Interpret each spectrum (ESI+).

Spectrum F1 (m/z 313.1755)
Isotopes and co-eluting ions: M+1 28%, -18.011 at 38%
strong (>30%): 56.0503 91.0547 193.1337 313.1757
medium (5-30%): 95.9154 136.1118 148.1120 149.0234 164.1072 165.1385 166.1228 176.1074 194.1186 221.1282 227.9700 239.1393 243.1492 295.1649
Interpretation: Ion formula probably C15H25N2O5+. Retention time: 5.2 min. Energy setting: 35.
Assigned peaks: 56.0503: C3H6N+ | 91.0547: C7H7+ | 136.1118: C9H14N+ | 148.1120: C10H14N+ | 149.0234: C8H5O3+ | 164.1072: C10H14NO+ | 165.1385: C10H17N2+ | 166.1228: C10H16NO+ | 176.1074: C11H14NO+ | 193.1337: C11H17N2O+ | 194.1186: C11H16NO2+ | 221.1282: C12H17N2O2+ (loss of C3H8O3) | 239.1393: C12H19N2O3+ (loss of C3H6O2) | 313.1757: precursor

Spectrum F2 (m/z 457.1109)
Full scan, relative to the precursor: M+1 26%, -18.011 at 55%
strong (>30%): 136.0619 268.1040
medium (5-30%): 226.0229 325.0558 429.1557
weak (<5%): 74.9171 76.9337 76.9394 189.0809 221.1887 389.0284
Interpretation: Low-mass fragments fit 136.0619 C5H6N5+. Often a marker: 136.0619 (protonated adenine); isomers are possible. Tentative formulas, best first: C20H21N6O3S2+ (score 0.16, explains 67%). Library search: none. Retention time: 5.0 min. Energy setting: 35.

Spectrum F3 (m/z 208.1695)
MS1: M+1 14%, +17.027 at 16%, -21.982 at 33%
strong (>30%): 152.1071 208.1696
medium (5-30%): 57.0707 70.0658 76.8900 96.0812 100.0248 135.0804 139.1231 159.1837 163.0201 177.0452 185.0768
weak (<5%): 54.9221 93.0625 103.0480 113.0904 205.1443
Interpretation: Ion formula probably C13H22NO+. This spectrum alone may not be enough to confirm it. Retention time: 5.2 min. Energy setting: 35.
Assigned peaks: 57.0707: C4H9+ | 70.0658: C4H8N+ | 96.0812: C6H10N+ | 135.0804: C9H11O+ (loss of C4H11N) | 152.1071: C9H14NO+ (loss of C4H8) | 208.1696: precursor
Ranked candidates for C13H21NO [M+H]+: 0.15 4-[2-(tert-butylamino)ethyl]-2-methylphenol, Cc1cc(CCNC(C)(C)C)ccc1O | 0.04 4-[3-(tert-butylamino)propyl]phenol, CC(C)(C)NCCCc1ccc(O)cc1 | 0.81 something else

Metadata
Mass spectrometer: Q Exactive
Study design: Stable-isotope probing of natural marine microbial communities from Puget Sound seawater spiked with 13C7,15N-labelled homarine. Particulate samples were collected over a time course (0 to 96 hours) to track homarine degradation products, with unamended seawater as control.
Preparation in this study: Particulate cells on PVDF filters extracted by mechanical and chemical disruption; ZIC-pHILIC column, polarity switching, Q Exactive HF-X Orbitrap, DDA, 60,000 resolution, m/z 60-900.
Run details: material: standard mix of compounds in water; run type: standard; method: HILIC positive mode DDA; chromatography: HILIC; SeQuant ZIC- pHILIC (150 x 2.1mm,5um)
Dataset: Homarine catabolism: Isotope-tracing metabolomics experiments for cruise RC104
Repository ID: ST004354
